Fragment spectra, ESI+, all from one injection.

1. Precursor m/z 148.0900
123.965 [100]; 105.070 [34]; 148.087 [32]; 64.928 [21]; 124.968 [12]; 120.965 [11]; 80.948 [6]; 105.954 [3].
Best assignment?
Likely inorganic or metal-containing ion. This scan alone may not settle the call. Retention 6.7 min.

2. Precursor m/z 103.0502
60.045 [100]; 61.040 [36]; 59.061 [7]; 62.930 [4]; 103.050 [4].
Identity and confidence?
Likely Acetylurea, CC(=O)NC(N)=O (C3H6N2O2, [M+H]+). Retention 6.8 min.
Structure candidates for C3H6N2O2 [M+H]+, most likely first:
0.80 Acetylurea, CC(=O)NC(N)=O
0.20 other
Peak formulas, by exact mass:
103.050 C3H7N2O2+ precursor
60.045 C2H6NO+ (loss of HNCO)
59.061 C2H7N2+ (loss of CO2)

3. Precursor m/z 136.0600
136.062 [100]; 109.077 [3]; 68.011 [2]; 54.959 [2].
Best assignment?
Tentative composition C4H10NO4+. This scan alone may not settle the call. Retention 6.8 min.

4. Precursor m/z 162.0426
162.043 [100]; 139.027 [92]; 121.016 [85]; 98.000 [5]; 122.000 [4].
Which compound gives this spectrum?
Likely calcium adduct ion: CaC2H10N4O2+. Retention 6.8 min.

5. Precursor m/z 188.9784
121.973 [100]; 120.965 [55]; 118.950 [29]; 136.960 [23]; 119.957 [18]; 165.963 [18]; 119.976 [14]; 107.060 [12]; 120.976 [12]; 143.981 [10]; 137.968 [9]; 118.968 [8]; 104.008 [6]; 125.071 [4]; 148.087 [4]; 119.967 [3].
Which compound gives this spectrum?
Likely inorganic or metal-containing ion. Retention 6.8 min.

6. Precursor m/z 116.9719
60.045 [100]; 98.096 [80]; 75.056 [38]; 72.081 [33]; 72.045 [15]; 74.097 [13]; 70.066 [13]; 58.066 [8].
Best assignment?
No confident formula. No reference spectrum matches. Retention 6.9 min.

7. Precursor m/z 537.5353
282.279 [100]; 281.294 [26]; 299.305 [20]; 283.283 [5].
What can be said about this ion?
Tentatively N-[2-(hexadecanoylamino)ethyl]hexadecanamide, CCCCCCCCCCCCCCCC(=O)NCCNC(=O)CCCCCCCCCCCCCCC or a related isomer (C34H68N2O2, [M+H]+). Retention 6.9 min.
Structure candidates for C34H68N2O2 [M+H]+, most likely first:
0.68 N-[2-(hexadecanoylamino)ethyl]hexadecanamide, CCCCCCCCCCCCCCCC(=O)NCCNC(=O)CCCCCCCCCCCCCCC
0.32 other
Peak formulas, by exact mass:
299.305 C18H39N2O+
282.279 C18H36NO+
281.294 C18H37N2+

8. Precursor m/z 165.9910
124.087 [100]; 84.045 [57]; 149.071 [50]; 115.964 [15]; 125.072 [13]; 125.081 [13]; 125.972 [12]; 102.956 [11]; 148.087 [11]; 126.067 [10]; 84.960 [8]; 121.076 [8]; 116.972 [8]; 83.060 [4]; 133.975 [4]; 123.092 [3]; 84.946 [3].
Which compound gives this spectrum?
No confident formula. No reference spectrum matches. Retention 6.9 min.

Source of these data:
Source given for the study: environmental samples
MS platform: Q Exactive
Preparation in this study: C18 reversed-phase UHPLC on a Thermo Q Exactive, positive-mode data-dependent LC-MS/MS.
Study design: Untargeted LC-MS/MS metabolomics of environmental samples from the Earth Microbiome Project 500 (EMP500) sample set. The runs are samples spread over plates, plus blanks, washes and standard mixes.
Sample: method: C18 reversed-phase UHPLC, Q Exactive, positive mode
Study: EMP 500 Metabolomics
Repository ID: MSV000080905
